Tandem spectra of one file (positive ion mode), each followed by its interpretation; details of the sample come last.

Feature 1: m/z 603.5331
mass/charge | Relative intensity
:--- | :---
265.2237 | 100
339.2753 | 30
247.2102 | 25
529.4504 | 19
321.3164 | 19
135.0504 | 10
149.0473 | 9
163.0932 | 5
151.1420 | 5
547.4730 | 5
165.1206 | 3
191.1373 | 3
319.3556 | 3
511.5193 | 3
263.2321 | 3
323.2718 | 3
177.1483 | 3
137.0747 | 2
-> Composition C39H71O4+; not identified further. This scan alone may not settle the call. Much of the strong signal is not assigned to this ion. Elutes at 1685 s.

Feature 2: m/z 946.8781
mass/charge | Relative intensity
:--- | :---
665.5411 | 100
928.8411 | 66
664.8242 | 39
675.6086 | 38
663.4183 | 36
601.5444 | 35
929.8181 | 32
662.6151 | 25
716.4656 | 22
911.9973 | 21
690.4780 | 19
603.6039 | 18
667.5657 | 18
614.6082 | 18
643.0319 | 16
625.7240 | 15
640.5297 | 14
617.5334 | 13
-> Tentative composition C60H116NO6+. Elutes at 1687 s.

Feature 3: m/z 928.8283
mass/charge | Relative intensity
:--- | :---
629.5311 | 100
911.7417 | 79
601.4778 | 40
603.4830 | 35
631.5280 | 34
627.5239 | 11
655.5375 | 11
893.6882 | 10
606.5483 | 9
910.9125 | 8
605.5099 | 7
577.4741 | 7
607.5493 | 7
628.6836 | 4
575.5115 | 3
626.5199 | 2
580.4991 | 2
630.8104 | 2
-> Tentative composition C59H110NO6+. This scan alone may not settle the call. Much of the strong signal is not assigned to this ion. Elutes at 1687 s.

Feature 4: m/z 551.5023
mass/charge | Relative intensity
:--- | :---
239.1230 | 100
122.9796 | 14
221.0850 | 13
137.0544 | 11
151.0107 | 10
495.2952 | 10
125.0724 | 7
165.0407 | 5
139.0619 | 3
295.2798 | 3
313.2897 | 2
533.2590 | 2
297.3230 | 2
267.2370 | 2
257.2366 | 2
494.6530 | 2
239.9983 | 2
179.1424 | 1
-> Composition C35H67O4+; not identified further. This scan alone may not settle the call. Much of the strong signal is not assigned to this ion. Elutes at 1687 s.

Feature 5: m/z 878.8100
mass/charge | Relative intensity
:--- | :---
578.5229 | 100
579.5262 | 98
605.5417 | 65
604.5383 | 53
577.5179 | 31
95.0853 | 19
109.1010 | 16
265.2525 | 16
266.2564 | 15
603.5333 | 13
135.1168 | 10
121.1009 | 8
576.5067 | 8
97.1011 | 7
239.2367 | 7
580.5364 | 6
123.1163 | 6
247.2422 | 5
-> Tentative composition C55H106NO6+. What was isolated is the M+2 isotope of that ion. Elutes at 1689 s.

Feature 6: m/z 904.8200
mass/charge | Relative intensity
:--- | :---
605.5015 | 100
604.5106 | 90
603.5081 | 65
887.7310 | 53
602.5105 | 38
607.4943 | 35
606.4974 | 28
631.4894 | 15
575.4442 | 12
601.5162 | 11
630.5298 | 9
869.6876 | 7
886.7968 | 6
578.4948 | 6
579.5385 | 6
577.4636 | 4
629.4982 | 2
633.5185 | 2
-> Composition C57H108NO6+; not identified further. What was isolated is the M+2 isotope of that ion. Elutes at 1691 s.

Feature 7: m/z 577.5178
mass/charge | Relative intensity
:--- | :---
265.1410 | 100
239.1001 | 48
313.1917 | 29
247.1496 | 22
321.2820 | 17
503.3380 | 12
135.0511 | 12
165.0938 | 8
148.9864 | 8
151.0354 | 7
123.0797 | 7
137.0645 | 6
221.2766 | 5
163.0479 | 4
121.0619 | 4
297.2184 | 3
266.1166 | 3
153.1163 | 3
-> Composition C37H69O4+; not identified further. This scan alone may not settle the call. Elutes at 1692 s.

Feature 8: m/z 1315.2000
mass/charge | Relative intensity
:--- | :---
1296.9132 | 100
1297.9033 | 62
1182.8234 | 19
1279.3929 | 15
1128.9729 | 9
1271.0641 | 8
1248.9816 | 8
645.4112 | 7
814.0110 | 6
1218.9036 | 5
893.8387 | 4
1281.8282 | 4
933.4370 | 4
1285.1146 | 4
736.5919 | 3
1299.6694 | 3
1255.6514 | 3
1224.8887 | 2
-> Composition C90H156NO4+; not identified further. This ion alone may not settle the call. Much of the strong signal is not assigned to this ion. Elutes at 1700 s.

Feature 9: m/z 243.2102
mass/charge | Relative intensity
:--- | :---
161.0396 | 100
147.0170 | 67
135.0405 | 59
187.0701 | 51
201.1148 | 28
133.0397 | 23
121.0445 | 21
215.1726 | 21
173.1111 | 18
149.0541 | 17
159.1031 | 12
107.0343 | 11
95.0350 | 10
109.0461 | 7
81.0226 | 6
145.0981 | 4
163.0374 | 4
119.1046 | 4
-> Composition C18H27+; not identified further. This scan alone may not settle the call. Much of the strong signal is not assigned to this ion. Elutes at 1702 s.

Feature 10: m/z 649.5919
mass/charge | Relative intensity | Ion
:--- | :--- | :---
649.5928 | 100 | C45H77O2+ (precursor)
361.3106 | 12 | C24H41O2+
373.3104 | 11 | C25H41O2+
333.2790 | 10 | C22H37O2+
319.2633 | 10 | C21H35O2+
95.0854 | 8 | C7H11+
387.3258 | 8 | C26H43O2+
321.2792 | 7 | C21H37O2+
441.3729 | 7 | C30H49O2+
109.1011 | 7 | C8H13+
347.2948 | 6 | C23H39O2+
301.2894 | 6 | C22H37+
341.3207 | 6 | C25H41+
149.1326 | 5 | C11H17+
135.1170 | 5 | C10H15+
327.3052 | 5 | C24H39+
123.1169 | 5 | C9H15+
313.2893 | 5 | C23H37+
-> Tentative composition C45H77O2+. (p = 0.77). Elutes at 1703 s.

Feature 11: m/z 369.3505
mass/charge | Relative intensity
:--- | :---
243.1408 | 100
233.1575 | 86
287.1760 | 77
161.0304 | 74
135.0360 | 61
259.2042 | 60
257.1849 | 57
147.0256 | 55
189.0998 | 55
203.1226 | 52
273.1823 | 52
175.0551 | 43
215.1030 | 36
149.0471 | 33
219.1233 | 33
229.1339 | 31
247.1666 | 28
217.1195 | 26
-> Tentative composition C27H45+. This scan alone may not settle the call. Much of the strong signal is not assigned to this ion. Elutes at 1707 s.

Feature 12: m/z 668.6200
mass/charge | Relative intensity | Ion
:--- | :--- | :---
370.2510 | 100 | 
371.3040 | 68 | 
369.3000 | 45 | C22H41O4+
651.5765 | 8 | 
650.7310 | 2 | 
421.3706 | 2 | 
437.3169 | 2 | 
538.2959 | 1 | 
234.1615 | 1 | 
441.3041 | 1 | 
311.2625 | 1 | 
271.1714 | 1 | 
458.4459 | 1 | 
179.0038 | 1 | 
-> Tentative composition C41H82NO5+. This scan alone may not settle the call. (p = 0.62). Elutes at 1707 s.

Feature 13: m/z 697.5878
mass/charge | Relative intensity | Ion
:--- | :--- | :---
329.2453 | 100 | C20H34NaO2+
697.5903 | 94 | C47H78NaO2+ (precursor)
369.3523 | 13 | C27H45+
147.1170 | 5 | C11H15+
161.1327 | 5 | C12H17+
175.1485 | 3 | 
135.1169 | 3 | 
109.1010 | 2 | 
149.1329 | 2 | 
95.0854 | 2 | 
243.2111 | 1 | 
121.1010 | 1 | 
215.1802 | 1 | 
201.1638 | 1 | 
133.1012 | 1 | 
123.1167 | 1 | 
203.1800 | 1 | 
273.2580 | 1 | 
-> Ion C47H78NaO2+, likely [M+Na]+ of C47H78O2; structure open. Likely class: Steroids and steroid derivatives. (p = 0.95). Elutes at 1707 s.

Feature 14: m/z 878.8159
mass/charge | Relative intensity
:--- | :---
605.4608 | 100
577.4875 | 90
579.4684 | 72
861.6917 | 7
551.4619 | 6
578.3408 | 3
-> Tentative composition C55H108NO6+. Much of the strong signal is not assigned to this ion. Elutes at 1711 s.

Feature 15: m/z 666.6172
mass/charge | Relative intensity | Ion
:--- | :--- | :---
369.3405 | 100 | C26H43N+•
610.4541 | 12 | 
649.6719 | 12 | 
648.5748 | 10 | 
631.6589 | 4 | 
609.4410 | 3 | 
622.8654 | 2 | 
259.1196 | 2 | 
616.3679 | 2 | 
327.2753 | 2 | 
554.4283 | 1 | 
254.2083 | 1 | 
189.0254 | 1 | 
163.2095 | 1 | 
370.4092 | 1 | 
345.1734 | 1 | 
-> Tentative composition C45H80NO2+. This scan alone may not settle the call. (p = 0.87). Elutes at 1714 s.

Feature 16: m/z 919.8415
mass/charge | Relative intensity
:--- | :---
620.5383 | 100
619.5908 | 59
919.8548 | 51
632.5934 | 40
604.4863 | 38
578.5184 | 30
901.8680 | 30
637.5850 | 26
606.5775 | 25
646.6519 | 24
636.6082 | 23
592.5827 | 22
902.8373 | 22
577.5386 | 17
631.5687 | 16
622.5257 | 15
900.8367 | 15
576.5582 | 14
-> Tentative composition C57H111N2O6+. This ion alone may not settle the call. Elutes at 1717 s.

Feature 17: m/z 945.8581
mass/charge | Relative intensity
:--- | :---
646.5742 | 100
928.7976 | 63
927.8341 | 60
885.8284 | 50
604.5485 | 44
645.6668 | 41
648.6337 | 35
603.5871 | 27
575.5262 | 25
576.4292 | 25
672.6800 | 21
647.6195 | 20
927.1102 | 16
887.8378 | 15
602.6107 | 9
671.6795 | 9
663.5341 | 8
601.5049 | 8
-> Tentative composition C59H113N2O6+. This ion alone may not settle the call. Elutes at 1717 s.

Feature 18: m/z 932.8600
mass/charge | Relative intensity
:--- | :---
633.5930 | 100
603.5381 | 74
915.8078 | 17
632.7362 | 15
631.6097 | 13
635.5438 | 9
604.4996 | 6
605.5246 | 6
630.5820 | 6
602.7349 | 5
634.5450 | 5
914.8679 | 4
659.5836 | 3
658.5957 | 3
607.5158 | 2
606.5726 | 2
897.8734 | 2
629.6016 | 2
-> Tentative composition C59H114NO6+. Elutes at 1719 s.

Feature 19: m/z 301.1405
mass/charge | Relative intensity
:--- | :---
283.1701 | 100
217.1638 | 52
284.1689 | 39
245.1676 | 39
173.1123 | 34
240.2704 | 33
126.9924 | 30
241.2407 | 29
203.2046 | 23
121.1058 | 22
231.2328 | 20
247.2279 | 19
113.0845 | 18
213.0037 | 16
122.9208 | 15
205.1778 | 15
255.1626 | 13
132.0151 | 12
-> Tentative composition C16H22NaO4+. This scan alone may not settle the call. Much of the strong signal is not assigned to this ion. Elutes at 1719 s.

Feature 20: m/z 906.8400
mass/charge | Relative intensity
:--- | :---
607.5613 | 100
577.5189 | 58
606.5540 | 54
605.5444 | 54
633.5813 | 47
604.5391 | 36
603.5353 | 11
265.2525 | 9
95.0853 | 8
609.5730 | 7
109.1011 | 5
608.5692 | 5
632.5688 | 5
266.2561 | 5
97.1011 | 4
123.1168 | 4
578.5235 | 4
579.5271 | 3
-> Tentative composition C57H110NO6+. What was isolated is the M+2 isotope of that ion. Elutes at 1721 s.

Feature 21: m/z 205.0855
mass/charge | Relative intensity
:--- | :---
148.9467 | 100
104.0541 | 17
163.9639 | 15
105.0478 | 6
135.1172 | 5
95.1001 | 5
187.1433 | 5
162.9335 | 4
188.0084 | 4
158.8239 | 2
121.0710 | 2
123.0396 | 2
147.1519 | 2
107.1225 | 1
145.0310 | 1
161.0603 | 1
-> Composition C12H13O3+; not identified further. This scan alone may not settle the call. Much of the strong signal is not assigned to this ion. Elutes at 1728 s.

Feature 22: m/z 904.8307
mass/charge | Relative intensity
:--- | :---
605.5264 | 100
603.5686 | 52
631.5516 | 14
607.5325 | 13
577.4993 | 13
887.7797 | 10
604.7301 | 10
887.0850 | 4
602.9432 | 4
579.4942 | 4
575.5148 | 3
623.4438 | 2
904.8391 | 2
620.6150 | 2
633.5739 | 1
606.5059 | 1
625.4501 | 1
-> Composition C57H110NO6+; not identified further. This scan alone may not settle the call. Much of the strong signal is not assigned to this ion. Elutes at 1730 s.

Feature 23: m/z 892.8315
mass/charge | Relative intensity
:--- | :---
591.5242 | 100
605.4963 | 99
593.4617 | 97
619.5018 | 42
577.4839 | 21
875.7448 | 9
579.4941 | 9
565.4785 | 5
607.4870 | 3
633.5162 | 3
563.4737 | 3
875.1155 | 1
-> Composition C56H110NO6+; not identified further. Much of the strong signal is not assigned to this ion. Elutes at 1730 s.

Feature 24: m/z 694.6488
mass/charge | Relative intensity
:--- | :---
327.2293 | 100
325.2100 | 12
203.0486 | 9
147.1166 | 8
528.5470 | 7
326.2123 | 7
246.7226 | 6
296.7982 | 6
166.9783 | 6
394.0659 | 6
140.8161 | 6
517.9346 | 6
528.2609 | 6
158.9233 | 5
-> Tentative composition C47H84NO2+. Elutes at 1731 s.

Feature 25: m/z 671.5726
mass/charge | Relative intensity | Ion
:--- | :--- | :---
303.2296 | 100 | C18H32NaO2+
671.5743 | 90 | C45H76NaO2+ (precursor)
369.3518 | 21 | C27H45+
161.1328 | 7 | C12H17+
147.1170 | 6 | C11H15+
135.1169 | 4 | C10H15+
95.0854 | 4 | 
175.1483 | 3 | 
109.1012 | 3 | 
149.1327 | 3 | 
243.2123 | 2 | 
121.1010 | 2 | 
123.1168 | 2 | 
111.1168 | 2 | 
203.1807 | 2 | 
259.2433 | 2 | 
247.2417 | 2 | 
215.1789 | 2 | 
-> Tentatively the lipid CE 18:2 (C45H76O2, [M+Na]+). (p = 0.57). Elutes at 1734 s.

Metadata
Organism: Homo sapiens
Instrument: LTQ Velos ETD
Clinical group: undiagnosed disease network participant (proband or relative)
Method: LC-MS/MS lipidomics positive mode
Material: blood plasma
Project: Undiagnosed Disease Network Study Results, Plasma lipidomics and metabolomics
